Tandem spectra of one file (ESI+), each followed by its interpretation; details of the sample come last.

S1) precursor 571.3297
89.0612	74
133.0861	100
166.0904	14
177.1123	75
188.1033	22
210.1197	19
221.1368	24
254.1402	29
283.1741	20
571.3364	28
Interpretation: By mass alone: 89.0612 C4H9O2+. Often a marker: 89.0612 (polyethylene glycol unit); isomers are possible. Retention time: 3.6 min.

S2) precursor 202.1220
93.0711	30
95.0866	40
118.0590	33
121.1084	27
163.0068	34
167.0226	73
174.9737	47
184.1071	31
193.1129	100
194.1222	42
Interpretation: By mass alone: 95.0866 C7H11+, 93.0711 C7H9+. Retention time: 6.8 min.

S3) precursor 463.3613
269.2469	44	C17H33O2+
270.2487	7
283.2625	100	C18H35O2+
284.2652	21
337.2046	4
357.3021	14	C21H41O4+
358.3047	5
401.3299	12	C23H45O5+ loss of C2H6O2
402.3315	5
463.3589	6	precursor
Interpretation: Ion C25H51O7+, likely [M+H]+ of C25H50O7; structure open. Class: Glycerolipids. A better scan would help confirm this. Retention time: 7.3 min.
Possible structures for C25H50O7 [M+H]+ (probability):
- 0.13 CCCCCCCCCCCCCCCC(=O)OCCOCC(O)COCCOCCO (in silico)
- 0.05 CCCCCCCCCCCCCCCC(=O)OCCOCC(COCCO)OCCO (in silico)
- 0.82 not listed

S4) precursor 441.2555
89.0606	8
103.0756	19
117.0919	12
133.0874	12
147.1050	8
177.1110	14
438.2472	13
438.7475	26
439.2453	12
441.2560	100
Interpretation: By mass alone: 89.0606 C4H9O2+. Often a marker: 89.0606 (polyethylene glycol unit); isomers are possible. Retention time: 4.2 min.

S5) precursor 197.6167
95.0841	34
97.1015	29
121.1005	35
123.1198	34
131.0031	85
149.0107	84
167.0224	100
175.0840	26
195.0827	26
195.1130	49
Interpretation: No confident match or formula. Retention time: 6.4 min.

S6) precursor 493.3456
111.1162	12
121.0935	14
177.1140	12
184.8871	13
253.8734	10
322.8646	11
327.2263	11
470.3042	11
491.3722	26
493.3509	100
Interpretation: Best ion formula, uncertain: C27H50NaO6+. A better scan would help confirm this. Retention time: 8.8 min.

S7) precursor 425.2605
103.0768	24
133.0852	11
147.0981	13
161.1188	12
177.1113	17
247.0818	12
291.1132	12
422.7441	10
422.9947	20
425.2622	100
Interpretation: Not annotated. Retention time: 5.2 min.

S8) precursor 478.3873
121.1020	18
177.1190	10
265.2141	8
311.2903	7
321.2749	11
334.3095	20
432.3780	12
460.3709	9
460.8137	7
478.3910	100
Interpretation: Mass differences fit CH2O2 to 432.3780. By mass alone: 121.1020 C9H13+. Retention time: 8.3 min.

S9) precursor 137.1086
95.0611	28	C5H7N2+ loss of C3H6
119.5126	5
121.6005	13
137.1064	100	precursor
Interpretation: Best ion formula, uncertain: C8H13N2+. A better scan would help confirm this. Retention time: 9.4 min.
Possible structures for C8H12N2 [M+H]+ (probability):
- 0.08 2,3,5,6-Tetramethylpyrazine, Cc1nc(C)c(C)nc1C
- 0.03 5-methyl-2,4,6-trimethylidene-1,3-diazinane, C=C1NC(=C)C(C)C(=C)N1
- 0.89 not listed

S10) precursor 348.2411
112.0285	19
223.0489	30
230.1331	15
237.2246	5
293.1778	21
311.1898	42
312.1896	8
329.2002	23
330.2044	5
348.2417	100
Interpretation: Not annotated. Retention time: 6.7 min.

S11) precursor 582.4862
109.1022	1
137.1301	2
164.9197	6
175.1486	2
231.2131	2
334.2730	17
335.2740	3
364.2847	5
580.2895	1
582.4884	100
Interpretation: By mass alone: 109.1022 C8H13+. Retention time: 9.6 min.

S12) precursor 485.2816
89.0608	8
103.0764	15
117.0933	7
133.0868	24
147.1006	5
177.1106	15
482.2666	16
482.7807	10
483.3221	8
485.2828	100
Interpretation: By mass alone: 89.0608 C4H9O2+. Often a marker: 89.0608 (polyethylene glycol unit); isomers are possible. Retention time: 4.3 min.

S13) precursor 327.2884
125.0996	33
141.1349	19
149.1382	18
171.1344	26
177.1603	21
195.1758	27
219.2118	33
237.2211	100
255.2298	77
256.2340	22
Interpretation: Best ion formula, uncertain: C20H39O3+. Much of the strong signal is not assigned to this ion. Retention time: 7.7 min.

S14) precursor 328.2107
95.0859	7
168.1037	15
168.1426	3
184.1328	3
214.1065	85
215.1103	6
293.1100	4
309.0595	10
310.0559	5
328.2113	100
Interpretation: Formula candidates: C17H30NO5+ (score 0.39, explains 42%). Retention time: 3.1 min.

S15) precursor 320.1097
111.0413	4	C4H8NaO2+
203.7569	5
218.0373	5
218.1006	6
251.0870	5	C11H16NaO5+ loss of C3H3NO
276.1218	100	C13H19NNaO4+ loss of CO2
277.1246	18
305.8100	15
306.1508	12
320.1103	15	precursor
Interpretation: Best ion formula, uncertain: C14H19NNaO6+. A better scan would help confirm this. Retention time: 3.3 min.

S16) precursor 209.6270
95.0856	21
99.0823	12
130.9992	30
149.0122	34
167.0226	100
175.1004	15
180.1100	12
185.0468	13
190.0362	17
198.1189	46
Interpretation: Not annotated. Retention time: 6.5 min.

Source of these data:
Organism: Homo sapiens
MS platform: maXis
Preparation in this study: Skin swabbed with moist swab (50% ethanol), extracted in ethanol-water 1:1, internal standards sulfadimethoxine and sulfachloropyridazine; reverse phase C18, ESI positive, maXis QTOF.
Method: C18 reverse phase, ESI positive, maXis
Clinical group: healthy
Extract: ethanol-water 1:1
Material: facial skin swab
Data set: Shiseido skin samples
Repository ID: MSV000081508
